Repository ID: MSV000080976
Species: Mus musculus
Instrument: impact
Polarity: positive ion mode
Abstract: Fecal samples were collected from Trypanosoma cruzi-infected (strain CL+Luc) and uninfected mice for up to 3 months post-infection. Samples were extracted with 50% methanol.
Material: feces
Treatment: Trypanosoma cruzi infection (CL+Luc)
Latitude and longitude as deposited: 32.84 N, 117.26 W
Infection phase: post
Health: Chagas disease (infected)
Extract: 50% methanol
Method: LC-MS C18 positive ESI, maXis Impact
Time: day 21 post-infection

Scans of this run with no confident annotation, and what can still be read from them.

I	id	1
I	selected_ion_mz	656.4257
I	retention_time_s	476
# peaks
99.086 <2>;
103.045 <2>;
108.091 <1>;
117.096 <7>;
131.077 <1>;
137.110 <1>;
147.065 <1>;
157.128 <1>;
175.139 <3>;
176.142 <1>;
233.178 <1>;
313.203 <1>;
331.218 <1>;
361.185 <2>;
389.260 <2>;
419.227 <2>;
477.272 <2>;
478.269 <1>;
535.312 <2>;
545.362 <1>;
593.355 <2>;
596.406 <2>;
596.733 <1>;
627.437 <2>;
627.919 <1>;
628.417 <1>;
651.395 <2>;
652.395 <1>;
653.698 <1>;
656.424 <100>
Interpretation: Precursor loses C2H4O2 to 596.406. Fragments with one fitting formula: 137.110 C8H13N2+.

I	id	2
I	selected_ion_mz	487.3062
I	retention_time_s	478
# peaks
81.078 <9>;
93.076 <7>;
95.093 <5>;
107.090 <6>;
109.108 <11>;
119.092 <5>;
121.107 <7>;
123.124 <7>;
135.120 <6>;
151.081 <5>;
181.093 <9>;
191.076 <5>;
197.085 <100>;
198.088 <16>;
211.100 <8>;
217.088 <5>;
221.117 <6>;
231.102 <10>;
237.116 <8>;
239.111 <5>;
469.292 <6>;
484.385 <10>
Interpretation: Composition C29H43O6+; not identified further. A better scan would help confirm this. Much of the strong signal is not assigned to this ion.

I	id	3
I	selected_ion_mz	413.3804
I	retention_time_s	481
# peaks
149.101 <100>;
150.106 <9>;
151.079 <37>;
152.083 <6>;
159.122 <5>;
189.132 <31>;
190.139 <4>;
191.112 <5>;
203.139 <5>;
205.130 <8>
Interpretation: Ion formula probably C29H49O+. A better scan would help confirm this. Much of the strong signal is not assigned to this ion.

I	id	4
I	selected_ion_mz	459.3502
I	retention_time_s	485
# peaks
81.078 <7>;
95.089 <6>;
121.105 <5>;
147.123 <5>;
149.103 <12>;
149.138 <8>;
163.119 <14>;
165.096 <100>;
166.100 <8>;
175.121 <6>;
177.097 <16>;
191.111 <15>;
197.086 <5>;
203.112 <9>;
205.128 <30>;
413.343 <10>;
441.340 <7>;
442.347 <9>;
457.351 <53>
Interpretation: Composition C29H47O4+; not identified further. A better scan would help confirm this. Much of the strong signal is not assigned to this ion.

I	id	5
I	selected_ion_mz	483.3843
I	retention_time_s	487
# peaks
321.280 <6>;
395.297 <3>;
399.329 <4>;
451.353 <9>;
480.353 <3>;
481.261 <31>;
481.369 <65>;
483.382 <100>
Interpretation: Ion formula probably C30H52NaO3+. A better scan would help confirm this.

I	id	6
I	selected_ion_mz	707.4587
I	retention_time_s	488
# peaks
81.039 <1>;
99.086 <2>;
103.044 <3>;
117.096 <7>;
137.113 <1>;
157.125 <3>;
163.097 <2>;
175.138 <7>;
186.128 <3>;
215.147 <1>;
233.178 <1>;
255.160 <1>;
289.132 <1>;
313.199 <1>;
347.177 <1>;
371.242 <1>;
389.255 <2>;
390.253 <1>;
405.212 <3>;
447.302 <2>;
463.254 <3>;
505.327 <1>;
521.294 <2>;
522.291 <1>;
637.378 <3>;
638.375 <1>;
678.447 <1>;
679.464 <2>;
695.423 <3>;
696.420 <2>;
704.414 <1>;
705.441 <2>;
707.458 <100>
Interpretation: Ion formula probably C34H68NaO13+. A better scan would help confirm this.

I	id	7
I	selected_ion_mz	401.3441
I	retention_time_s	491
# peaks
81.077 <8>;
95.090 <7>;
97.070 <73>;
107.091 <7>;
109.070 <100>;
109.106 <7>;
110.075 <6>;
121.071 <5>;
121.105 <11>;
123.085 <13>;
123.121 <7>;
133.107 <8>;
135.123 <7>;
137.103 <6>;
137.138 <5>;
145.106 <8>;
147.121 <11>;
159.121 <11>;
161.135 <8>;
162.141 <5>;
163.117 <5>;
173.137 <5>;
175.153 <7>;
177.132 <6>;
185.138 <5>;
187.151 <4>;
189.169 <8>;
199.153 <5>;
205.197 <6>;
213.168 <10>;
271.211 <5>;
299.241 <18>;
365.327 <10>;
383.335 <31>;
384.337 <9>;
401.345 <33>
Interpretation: C27H45O2+; most likely C27H44O2 as [M+H]+. No structure assigned. Much of the strong signal is not assigned to this ion.

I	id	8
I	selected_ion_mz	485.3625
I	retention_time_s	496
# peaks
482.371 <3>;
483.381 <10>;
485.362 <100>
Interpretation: Composition C29H50NaO4+; not identified further. Another ion of the same compound would help confirm this.

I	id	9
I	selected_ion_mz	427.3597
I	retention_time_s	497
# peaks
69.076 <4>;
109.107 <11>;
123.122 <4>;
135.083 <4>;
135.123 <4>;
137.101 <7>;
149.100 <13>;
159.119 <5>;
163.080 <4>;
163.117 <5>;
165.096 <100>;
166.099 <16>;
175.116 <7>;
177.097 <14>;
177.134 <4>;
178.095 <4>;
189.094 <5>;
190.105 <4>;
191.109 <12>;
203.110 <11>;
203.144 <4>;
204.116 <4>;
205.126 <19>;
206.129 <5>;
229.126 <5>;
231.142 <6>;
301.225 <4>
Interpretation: Composition C29H47O2+; not identified further. A better scan would help confirm this. Much of the strong signal is not assigned to this ion.

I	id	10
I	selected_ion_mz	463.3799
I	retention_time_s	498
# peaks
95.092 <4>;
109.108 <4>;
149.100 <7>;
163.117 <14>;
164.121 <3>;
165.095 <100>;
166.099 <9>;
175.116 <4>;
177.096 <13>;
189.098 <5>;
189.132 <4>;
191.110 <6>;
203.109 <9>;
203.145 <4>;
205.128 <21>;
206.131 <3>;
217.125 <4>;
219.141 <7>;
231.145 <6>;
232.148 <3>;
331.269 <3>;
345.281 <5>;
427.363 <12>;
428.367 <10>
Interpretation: Ion formula probably C29H51O4+. Another ion of the same compound would help confirm this. Much of the strong signal is not assigned to this ion.

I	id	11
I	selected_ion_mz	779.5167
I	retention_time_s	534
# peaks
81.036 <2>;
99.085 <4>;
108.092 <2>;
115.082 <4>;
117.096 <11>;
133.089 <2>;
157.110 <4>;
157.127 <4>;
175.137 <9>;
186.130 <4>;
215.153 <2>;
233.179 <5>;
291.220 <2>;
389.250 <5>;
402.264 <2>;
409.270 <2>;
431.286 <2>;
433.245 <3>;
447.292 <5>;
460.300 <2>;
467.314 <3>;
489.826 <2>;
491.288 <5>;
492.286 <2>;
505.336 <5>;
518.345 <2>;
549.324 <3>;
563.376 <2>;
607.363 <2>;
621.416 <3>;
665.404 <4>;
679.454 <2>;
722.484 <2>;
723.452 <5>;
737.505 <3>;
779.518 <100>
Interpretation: Precursor loses C2H2O to 737.505, C4H8 to 723.452.

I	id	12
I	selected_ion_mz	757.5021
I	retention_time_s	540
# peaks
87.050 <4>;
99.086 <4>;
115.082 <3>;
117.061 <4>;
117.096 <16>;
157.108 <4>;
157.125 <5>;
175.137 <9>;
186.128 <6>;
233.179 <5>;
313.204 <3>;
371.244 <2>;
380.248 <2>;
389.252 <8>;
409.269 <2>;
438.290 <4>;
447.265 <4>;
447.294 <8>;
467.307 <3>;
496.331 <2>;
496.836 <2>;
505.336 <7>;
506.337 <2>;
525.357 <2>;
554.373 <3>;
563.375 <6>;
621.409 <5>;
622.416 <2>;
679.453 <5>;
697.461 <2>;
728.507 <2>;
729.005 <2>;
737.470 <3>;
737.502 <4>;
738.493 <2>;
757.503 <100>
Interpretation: Precursor loses HF to 737.502, C6H6 to 679.453.

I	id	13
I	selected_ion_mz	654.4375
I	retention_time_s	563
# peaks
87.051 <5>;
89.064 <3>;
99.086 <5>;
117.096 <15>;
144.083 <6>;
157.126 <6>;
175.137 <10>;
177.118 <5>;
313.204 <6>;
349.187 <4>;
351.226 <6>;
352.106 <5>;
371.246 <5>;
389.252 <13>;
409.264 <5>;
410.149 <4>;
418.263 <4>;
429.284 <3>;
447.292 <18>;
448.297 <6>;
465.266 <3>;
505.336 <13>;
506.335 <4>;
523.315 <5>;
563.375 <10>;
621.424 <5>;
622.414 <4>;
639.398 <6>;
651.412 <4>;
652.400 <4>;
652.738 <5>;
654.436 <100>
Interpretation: Precursor loses CH4O to 622.414, C3H9NO2 to 563.375. Fragments with one fitting formula: 144.083 C10H10N+.

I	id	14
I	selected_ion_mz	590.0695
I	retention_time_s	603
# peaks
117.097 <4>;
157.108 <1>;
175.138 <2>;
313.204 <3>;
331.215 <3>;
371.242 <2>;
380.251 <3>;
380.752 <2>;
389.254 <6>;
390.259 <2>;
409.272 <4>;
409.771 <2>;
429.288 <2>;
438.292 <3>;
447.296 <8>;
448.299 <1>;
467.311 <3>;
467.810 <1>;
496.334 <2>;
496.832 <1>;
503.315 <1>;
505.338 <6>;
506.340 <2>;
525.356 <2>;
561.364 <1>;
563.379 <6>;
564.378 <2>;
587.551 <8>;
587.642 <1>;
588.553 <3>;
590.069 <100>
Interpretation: Likely inorganic or metal-containing ion. A better scan would help confirm this. Confidence 0.77.

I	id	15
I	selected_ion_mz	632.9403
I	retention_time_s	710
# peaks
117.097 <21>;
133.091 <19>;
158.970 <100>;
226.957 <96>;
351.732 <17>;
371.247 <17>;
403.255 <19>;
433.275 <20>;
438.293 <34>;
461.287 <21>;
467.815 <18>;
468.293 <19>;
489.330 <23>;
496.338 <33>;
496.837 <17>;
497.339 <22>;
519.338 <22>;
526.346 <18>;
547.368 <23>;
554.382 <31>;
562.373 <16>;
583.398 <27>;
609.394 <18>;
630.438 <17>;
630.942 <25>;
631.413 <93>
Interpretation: Likely inorganic or metal-containing ion. A better scan would help confirm this. Confidence 0.69.

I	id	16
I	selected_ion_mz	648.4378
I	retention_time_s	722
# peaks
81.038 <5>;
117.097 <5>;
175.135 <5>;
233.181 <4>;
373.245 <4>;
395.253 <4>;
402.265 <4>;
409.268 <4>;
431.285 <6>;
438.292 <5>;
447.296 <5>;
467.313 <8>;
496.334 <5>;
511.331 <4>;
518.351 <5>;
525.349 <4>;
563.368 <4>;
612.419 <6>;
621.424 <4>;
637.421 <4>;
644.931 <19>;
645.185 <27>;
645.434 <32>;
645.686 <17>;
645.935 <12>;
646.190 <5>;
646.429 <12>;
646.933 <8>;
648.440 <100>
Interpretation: Precursor loses HCN to 621.424, 2 H2O to 612.419.
